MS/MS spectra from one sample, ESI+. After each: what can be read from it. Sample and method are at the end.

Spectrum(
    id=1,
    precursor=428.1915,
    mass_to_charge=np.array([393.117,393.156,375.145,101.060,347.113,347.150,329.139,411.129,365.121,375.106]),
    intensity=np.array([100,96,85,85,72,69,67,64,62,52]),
    ann=["","C20H25O8+ (H2O + NH3 lost)","C20H23O7+ (2 H2O + NH3 lost)","C5H9O2+","C18H19O7+ (C2H11NO2 lost)","C19H23O6+ (CH7NO3 lost)","C19H21O5+ (CH9NO4 lost)","","",""]
)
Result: Likely formula C20H26O9 ([M+NH4]+, ion C20H30NO9+). (p = 0.95). Eluted at 4.3 min.

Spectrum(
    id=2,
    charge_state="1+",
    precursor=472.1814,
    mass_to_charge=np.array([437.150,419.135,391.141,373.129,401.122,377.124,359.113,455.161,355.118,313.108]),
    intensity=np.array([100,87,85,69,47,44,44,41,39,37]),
    ann=["","C21H23O9+ (2 H2O + NH3 lost)","","C20H21O7+ (CH9NO4 lost)","","C19H21O8+ (C2H9NO3 lost)","C19H19O7+","","C20H19O6+","C18H17O5+"]
)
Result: Likely formula C21H26O11 ([M+NH4]+, ion C21H30NO11+). (p = 0.94). Eluted at 3.7 min.

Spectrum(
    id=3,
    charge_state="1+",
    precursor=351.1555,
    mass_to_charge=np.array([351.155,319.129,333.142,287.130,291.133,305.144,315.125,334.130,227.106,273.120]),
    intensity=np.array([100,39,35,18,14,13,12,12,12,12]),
    ann=["C17H23N2O6+ precursor","C16H19N2O5+ (CH4O lost)","","","","","","","C15H15O2+",""]
)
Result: Tentative composition C17H23N2O6+. (p = 0.75). Eluted at 3.8 min.

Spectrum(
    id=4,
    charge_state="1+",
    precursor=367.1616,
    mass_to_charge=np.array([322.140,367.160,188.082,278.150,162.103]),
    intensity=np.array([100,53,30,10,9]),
    ann=["C15H20N3O5+ (CH3NO lost)","C16H23N4O6+ precursor","C10H10N3O+","C14H20N3O3+ (C2H3NO3 lost)","C9H12N3+"]
)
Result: Tentative composition C16H23N4O6+. (p = 0.76). Eluted at 4.3 min.

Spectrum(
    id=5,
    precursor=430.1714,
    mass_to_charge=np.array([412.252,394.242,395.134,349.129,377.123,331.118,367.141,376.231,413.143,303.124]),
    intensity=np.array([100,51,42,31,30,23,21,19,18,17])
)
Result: Likely formula C19H24O10 ([M+NH4]+, ion C19H28NO10+). Eluted at 4.1 min.

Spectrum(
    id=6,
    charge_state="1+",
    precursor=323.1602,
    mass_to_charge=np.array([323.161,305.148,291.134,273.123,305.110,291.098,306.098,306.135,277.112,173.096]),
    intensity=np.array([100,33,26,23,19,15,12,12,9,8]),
    ann=["C16H23N2O5+ precursor","","C15H19N2O4+ (CH4O lost)","C15H17N2O3+ (CH6O2 lost)","","","","C16H20NO5+ (NH3 lost)","","C12H13O+"]
)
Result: The ion is C16H23N2O5+. (p = 0.98). Eluted at 3.6 min.

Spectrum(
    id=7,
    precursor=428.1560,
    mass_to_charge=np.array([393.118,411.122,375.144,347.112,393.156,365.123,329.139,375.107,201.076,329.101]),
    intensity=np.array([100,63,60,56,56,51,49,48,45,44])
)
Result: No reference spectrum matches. No confident formula. Eluted at 3.9 min.

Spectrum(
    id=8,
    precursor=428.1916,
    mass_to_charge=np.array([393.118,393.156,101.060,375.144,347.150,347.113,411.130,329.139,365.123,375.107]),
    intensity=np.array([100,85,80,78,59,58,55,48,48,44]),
    ann=["","C20H25O8+ (H2O + NH3 lost)","C5H9O2+","C20H23O7+ (2 H2O + NH3 lost)","C19H23O6+ (CH7NO3 lost)","C18H19O7+ (C2H11NO2 lost)","","C19H21O5+ (CH9NO4 lost)","C18H21O8+ (C2H9NO lost)",""]
)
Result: Likely formula C20H26O9 ([M+NH4]+, ion C20H30NO9+). (p = 0.93). Eluted at 4.1 min.

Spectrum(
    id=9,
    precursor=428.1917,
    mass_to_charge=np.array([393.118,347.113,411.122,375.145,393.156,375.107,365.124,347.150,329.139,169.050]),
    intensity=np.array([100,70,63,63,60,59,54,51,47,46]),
    ann=["","C18H19O7+ (C2H11NO2 lost)","","C20H23O7+ (2 H2O + NH3 lost)","C20H25O8+ (H2O + NH3 lost)","","C18H21O8+ (C2H9NO lost)","C19H23O6+ (CH7NO3 lost)","C19H21O5+ (CH9NO4 lost)","C8H9O4+"]
)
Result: Likely formula C20H26O9 ([M+NH4]+, ion C20H30NO9+). (p = 0.97). Eluted at 3.9 min.

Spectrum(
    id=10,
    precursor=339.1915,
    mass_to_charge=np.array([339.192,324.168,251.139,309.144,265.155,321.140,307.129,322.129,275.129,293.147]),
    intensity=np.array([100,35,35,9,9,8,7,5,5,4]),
    ann=["C17H27N2O5+ precursor","C16H24N2O5+•","C13H19N2O3+ (C4H8O2 lost)","C15H21N2O5+ (C2H6 lost)","C14H21N2O3+ (C3H6O2 lost)","","","","C16H19O4+ (CH8N2O lost)",""]
)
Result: Tentative composition C17H27N2O5+. This scan alone may not settle the call. (p = 0.77). Eluted at 4.1 min.

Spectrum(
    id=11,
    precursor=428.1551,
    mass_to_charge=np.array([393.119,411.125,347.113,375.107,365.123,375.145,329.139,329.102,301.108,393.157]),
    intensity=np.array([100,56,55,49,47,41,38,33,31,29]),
    ann=["C19H21O9+ (H2O + NH3 lost)","","C18H19O7+ (CH7NO3 lost)","C19H19O8+ (2 H2O + NH3 lost)","","","","C18H17O6+ (CH9NO4 lost)","C17H17O5+",""]
)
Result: Likely formula C19H22O10 ([M+NH4]+, ion C19H26NO10+). (p = 0.88). Eluted at 3.6 min.

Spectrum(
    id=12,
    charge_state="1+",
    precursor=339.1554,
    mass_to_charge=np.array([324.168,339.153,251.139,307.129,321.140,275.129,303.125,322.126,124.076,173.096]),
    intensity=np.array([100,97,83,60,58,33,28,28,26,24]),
    ann=["","C16H23N2O6+ precursor","C13H19N2O3+ (C3H4O3 lost)","C15H19N2O5+ (CH4O lost)","","","","","C7H10NO+","C12H13O+"]
)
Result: The ion is C16H23N2O6+. This ion alone may not settle the call. (p = 0.92). Eluted at 4.0 min.

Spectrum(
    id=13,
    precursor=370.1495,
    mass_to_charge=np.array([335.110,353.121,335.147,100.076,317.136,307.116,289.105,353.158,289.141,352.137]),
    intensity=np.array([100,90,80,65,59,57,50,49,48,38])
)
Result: The ion is C17H24NO8+. This scan alone may not settle the call. Eluted at 4.3 min.

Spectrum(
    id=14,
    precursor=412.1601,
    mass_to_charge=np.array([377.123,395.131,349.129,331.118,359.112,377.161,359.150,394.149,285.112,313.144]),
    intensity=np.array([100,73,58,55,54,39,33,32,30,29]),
    ann=["C19H21O8+ (H2O + NH3 lost)","","C18H21O7+ (CH5NO2 lost)","C18H19O6+ (CH7NO3 lost)","C19H19O7+ (2 H2O + NH3 lost)","","","","C17H17O4+",""]
)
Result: Likely formula C19H22O9 ([M+NH4]+, ion C19H26NO9+). (p = 0.89). Eluted at 3.9 min.

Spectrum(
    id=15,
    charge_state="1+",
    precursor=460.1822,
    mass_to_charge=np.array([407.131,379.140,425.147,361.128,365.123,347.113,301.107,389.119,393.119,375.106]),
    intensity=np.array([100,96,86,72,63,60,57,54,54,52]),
    ann=["","C19H23O8+ (CH7NO3 lost)","","C19H21O7+ (CH9NO4 lost)","C18H21O8+ (C2H9NO3 lost)","C18H19O7+","C17H17O5+","","C19H21O9+ (CH9NO2 lost)",""]
)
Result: The ion is C20H30NO11+. (p = 0.99). Eluted at 4.2 min.

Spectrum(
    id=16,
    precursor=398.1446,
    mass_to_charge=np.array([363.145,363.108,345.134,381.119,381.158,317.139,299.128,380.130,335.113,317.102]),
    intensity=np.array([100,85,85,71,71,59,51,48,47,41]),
    ann=["","C18H19O8+ (H2O + NH3 lost)","","C18H21O9+ (NH3 lost)","","","","","C17H19O7+ (CH5NO2 lost)","C17H17O6+ (CH7NO3 lost)"]
)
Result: The ion is C18H24NO9+. (p = 0.95). Eluted at 3.8 min.

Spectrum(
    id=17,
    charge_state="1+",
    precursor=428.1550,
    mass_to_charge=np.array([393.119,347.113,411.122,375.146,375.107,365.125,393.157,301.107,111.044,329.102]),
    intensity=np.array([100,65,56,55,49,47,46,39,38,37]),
    ann=["C19H21O9+ (H2O + NH3 lost)","C18H19O7+ (CH7NO3 lost)","","","","C18H21O8+ (CH5NO2 lost)","","C17H17O5+","C6H7O2+","C18H17O6+ (CH9NO4 lost)"]
)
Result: Likely formula C19H22O10 ([M+NH4]+, ion C19H26NO10+). (p = 0.87). Eluted at 3.7 min.

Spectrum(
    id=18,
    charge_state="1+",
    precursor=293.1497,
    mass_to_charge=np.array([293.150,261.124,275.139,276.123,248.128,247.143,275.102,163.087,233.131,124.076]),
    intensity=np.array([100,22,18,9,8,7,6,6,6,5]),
    ann=["C15H21N2O4+ precursor","C14H17N2O3+ (CH4O lost)","C15H19N2O3+ (H2O lost)","C15H18NO4+ (NH3 lost)","C14H18NO3+ (CH3NO lost)","","","C9H11N2O+","","C7H10NO+"]
)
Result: Likely formula C15H20N2O4 ([M+H]+, ion C15H21N2O4+). (p = 0.73). Eluted at 3.7 min.
Ranked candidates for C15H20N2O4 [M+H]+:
Bripiodionen, CC(C)C1OC(=C2C(=O)C(CC(N)=O)N=C2O)C=CC1C: 0.06
Epiderstatin, CC1CC(C)C(O)=NC1=CC(=O)CC1CC(=O)N=C(O)C1: 0.05
not listed: 0.89

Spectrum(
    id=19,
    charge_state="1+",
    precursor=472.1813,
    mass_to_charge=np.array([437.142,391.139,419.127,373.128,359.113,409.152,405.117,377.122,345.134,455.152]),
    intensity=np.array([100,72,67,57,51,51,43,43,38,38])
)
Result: Likely formula C21H26O11 ([M+NH4]+, ion C21H30NO11+). Eluted at 4.3 min.

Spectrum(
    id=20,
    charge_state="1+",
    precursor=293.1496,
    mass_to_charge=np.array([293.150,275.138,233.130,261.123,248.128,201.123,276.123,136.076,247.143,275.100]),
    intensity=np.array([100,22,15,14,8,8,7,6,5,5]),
    ann=["C15H21N2O4+ precursor","","C13H17N2O2+ (C2H4O2 lost)","C14H17N2O3+ (CH4O lost)","C14H18NO3+ (CH3NO lost)","C9H17N2O3+ (C6H4O lost)","","C8H10NO+","",""]
)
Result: The ion is C15H21N2O4+. (p = 0.98). Eluted at 3.6 min.

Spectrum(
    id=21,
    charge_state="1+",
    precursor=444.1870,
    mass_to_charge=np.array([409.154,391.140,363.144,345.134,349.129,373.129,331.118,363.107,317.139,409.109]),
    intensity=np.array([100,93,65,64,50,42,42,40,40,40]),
    ann=["","C20H23O8+ (2 H2O + NH3 lost)","C19H23O7+ (CH7NO3 lost)","C19H21O6+ (CH9NO4 lost)","C18H21O7+ (C2H9NO3 lost)","C20H21O7+ (H9NO3 lost)","C18H19O6+","","C18H21O5+",""]
)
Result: Likely formula C20H26O10 ([M+NH4]+, ion C20H30NO10+). (p = 0.96). Eluted at 4.2 min.

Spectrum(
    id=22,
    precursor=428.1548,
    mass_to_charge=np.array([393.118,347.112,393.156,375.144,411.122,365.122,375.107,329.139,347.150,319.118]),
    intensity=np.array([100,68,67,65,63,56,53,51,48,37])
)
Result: Likely formula C19H22O10 ([M+NH4]+, ion C19H26NO10+). Eluted at 4.0 min.

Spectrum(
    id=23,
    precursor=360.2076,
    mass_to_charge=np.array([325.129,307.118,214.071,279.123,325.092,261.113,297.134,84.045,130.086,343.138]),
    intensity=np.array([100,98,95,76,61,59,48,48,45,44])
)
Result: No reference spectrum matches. No confident formula. Low-mass fragments fit 130.086 C6H12NO2+, 84.045 C4H6NO+. Eluted at 3.8 min.

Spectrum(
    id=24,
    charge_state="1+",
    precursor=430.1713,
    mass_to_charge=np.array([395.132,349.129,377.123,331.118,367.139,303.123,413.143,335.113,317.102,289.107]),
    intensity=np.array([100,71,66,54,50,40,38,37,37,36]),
    ann=["","C18H21O7+ (CH7NO3 lost)","C19H21O8+ (2 H2O + NH3 lost)","C18H19O6+ (CH9NO4 lost)","C18H23O8+ (CH5NO2 lost)","C17H19O5+","","C17H19O7+ (C2H9NO3 lost)","C17H17O6+","C16H17O5+"]
)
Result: Likely formula C19H24O10 ([M+NH4]+, ion C19H28NO10+). (p = 0.95). Eluted at 4.2 min.

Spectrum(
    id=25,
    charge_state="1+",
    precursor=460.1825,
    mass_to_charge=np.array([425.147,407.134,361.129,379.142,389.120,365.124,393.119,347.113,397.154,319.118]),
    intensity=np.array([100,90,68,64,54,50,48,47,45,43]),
    ann=["","C20H23O9+ (2 H2O + NH3 lost)","C19H21O7+ (CH9NO4 lost)","","","C18H21O8+ (C2H9NO3 lost)","C19H21O9+ (CH9NO2 lost)","C18H19O7+","","C17H19O6+"]
)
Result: The ion is C20H30NO11+. (p = 0.99). Eluted at 4.0 min.

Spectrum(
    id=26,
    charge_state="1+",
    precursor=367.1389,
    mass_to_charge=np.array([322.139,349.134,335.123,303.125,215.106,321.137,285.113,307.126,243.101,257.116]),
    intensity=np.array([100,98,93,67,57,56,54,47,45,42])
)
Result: The ion is C18H23O8+. This scan alone may not settle the call. Eluted at 4.1 min.

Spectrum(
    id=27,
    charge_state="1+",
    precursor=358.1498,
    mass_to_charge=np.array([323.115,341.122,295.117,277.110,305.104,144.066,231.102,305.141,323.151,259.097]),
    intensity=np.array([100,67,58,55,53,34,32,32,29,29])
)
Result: The ion is C16H24NO8+. Eluted at 3.7 min.

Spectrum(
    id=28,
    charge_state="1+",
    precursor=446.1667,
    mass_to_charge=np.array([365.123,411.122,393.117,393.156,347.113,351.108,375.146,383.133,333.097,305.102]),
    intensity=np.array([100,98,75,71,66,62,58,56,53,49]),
    ann=["C18H21O8+ (CH7NO3 lost)","","","","C18H19O7+ (CH9NO4 lost)","C17H19O8+ (C2H9NO3 lost)","","","C17H17O7+","C16H17O6+"]
)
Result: Tentative composition C19H28NO11+. (p = 0.69). Eluted at 4.1 min.

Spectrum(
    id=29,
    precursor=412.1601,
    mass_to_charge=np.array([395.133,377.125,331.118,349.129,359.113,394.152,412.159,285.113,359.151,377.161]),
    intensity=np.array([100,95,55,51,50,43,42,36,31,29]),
    ann=["","C19H21O8+ (H2O + NH3 lost)","C18H19O6+ (CH7NO3 lost)","C18H21O7+ (CH5NO2 lost)","C19H19O7+ (2 H2O + NH3 lost)","","C19H26NO9+ precursor","C17H17O4+","",""]
)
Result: The ion is C19H26NO9+. (p = 0.99). Eluted at 3.6 min.

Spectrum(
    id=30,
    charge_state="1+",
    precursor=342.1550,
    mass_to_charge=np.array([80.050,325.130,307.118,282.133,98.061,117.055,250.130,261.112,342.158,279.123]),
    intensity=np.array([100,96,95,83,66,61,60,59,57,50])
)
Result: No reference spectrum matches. No confident formula. Losses from the precursor: NH3 to 325.130, H2O + NH3 to 307.118, C2H4O2 to 282.133. Low-mass fragments fit 117.055 C5H9O3+, 98.061 C5H8NO+. Eluted at 3.9 min.

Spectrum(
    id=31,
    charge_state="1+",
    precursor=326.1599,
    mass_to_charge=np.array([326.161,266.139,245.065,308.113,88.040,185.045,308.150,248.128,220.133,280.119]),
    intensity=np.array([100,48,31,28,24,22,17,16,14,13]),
    ann=["C16H24NO6+ precursor","C14H20NO4+ (C2H4O2 lost)","","","C3H6NO2+","C8H9O5+","C16H22NO5+ (H2O lost)","C14H18NO3+ (C2H6O3 lost)","C13H18NO2+","C14H18NO5+ (C2H6O lost)"]
)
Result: Likely formula C16H23NO6 ([M+H]+, ion C16H24NO6+). (p = 0.82). Eluted at 3.6 min.

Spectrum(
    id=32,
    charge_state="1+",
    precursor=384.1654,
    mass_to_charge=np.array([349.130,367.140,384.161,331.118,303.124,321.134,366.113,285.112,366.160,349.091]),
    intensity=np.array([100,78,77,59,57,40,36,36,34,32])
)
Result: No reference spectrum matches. Formula candidates: C18H26NO8+ 0.85. The first would be C18H22O8 as [M+NH4]+. If C18H26NO8+: fragment formulas: 367.140 C18H23O8+, 349.130 C18H21O7+, 331.118 C18H19O6+, 321.134 C17H21O6+, 303.124 C17H19O5+, 285.112 C17H17O4+. Losses from the precursor: NH3 to 367.140, H2O + NH3 to 349.130. Eluted at 3.6 min.

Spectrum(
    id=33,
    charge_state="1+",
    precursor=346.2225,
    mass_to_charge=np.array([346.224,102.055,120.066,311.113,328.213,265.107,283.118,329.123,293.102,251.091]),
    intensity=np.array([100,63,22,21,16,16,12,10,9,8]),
    ann=["C17H32NO6+ precursor","C4H8NO2+","C4H10NO3+","","C17H30NO5+ (H2O lost)","","","","",""]
)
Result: Likely formula C17H31NO6 ([M+H]+, ion C17H32NO6+). (p = 0.85). Eluted at 4.2 min.
Ranked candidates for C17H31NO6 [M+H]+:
CC(O)C(NC(=O)CCCCCCCCCCCC(=O)O)C(=O)O: 0.18
not listed: 0.82

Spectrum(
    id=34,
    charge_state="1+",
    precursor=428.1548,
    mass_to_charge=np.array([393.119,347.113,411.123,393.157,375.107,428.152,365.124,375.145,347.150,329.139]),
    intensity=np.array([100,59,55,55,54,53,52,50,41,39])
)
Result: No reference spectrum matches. No confident formula. Losses from the precursor: H2O + NH3 to 393.119. Eluted at 3.8 min.

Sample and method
Source given for the study: environmental samples
Mass spectrometer: Q Exactive
Preparation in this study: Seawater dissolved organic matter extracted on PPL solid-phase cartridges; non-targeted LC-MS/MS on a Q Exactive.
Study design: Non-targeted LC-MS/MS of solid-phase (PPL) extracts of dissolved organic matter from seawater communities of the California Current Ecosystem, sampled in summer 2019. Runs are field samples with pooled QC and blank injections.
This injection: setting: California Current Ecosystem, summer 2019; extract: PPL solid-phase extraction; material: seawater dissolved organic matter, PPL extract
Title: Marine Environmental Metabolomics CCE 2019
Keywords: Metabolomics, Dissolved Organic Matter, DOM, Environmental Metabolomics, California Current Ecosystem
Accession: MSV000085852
